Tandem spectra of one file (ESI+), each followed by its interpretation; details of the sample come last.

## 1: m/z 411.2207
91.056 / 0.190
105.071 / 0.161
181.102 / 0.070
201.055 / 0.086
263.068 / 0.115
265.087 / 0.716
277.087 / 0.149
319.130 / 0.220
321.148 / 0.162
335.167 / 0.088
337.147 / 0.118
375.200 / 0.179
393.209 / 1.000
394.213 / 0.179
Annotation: Best ion formula, uncertain: C25H31O5+. (p = 0.55). tR 210 s.
Annotated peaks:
  393.209 = C25H29O4+
  375.200 = C25H27O3+
  337.147 = C21H21O4+
  335.167 = C22H23O3+
  321.148 = C21H21O3+
  265.087 = C17H13O3+
  201.055 = C12H9O3+
  181.102 = C14H13+
  105.071 = C8H9+
  91.056 = C7H7+

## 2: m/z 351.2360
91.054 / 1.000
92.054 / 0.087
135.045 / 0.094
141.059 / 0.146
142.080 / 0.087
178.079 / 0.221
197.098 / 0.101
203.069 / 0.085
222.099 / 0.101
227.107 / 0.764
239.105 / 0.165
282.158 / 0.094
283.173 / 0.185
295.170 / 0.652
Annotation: [M+H]+ of C24H30O2; probably CC(C)=CCc1c(O)cc(CCc2ccccc2)c(CC=C(C)C)c1O or a near isomer. A better scan would help confirm this. (p = 0.73). tR 256 s.
Annotated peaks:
  295.170 = C20H23O2+
  239.105 = C16H15O2+
  227.107 = C15H15O2+
  135.045 = C8H7O2+
  91.054 = C7H7+

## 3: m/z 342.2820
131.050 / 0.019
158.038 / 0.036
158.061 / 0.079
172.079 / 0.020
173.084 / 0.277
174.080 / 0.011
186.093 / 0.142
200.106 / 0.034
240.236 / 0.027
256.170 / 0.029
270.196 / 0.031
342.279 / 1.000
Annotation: [M+H]+ of C23H35NO; probably Dihydroevocarpine, CCCCCCCCCCCCCc1cc(=O)c2ccccc2n1C or a near isomer. (p = 0.80). tR 275 s.
Annotated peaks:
  342.279 = C23H36NO+ precursor
  256.170 = C17H22NO+
  200.106 = C13H14NO+
  186.093 = C12H12NO+
  158.061 = C10H8NO+
  131.050 = C9H7O+
Structure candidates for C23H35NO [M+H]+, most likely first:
  Dihydroevocarpine, CCCCCCCCCCCCCc1cc(=O)c2ccccc2n1C, p=0.37
  not listed, p=0.63

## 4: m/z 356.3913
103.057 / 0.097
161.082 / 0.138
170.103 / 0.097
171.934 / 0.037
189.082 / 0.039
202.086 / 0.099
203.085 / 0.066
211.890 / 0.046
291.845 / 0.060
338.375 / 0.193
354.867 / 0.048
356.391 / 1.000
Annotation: Best ion formula, uncertain: C23H50NO+. A better scan would help confirm this. tR 307 s.

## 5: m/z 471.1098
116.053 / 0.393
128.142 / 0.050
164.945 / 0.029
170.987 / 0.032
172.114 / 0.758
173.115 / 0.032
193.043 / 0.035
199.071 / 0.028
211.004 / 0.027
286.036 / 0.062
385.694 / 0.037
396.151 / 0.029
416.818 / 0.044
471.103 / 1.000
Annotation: Reads as aluminium adduct ion (AlC17H25O12Na+). (p = 0.61). tR 415 s.

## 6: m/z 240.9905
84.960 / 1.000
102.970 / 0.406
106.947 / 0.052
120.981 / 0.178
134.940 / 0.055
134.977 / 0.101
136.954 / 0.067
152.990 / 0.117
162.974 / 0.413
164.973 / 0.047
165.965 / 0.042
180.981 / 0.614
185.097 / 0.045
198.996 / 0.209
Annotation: Likely inorganic or metal-containing ion. (p = 0.80). tR 471 s.

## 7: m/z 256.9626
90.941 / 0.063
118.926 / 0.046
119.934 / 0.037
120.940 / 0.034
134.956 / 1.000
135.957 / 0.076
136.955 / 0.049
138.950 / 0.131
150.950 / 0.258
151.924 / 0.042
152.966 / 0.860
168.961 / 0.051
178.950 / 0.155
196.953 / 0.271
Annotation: Likely inorganic or metal-containing ion. (p = 0.80). tR 477 s.

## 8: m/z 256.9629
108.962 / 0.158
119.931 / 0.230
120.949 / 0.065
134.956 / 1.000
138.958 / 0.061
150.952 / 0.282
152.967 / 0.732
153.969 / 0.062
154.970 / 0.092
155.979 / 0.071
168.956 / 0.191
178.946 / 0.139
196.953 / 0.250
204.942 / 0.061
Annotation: Likely inorganic or metal-containing ion. A better scan would help confirm this. (p = 0.77). tR 481 s.

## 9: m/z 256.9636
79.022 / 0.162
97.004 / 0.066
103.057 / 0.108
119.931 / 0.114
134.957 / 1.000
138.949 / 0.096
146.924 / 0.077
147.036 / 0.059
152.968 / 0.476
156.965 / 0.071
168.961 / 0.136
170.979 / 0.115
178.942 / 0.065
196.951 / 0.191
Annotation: Likely inorganic or metal-containing ion. (p = 0.80). tR 483 s.

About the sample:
Instrument: Maxis II HD Bruker q-TOF
Sample: run type: standard; material: 2,3-dihydroxybenzoic acid
Data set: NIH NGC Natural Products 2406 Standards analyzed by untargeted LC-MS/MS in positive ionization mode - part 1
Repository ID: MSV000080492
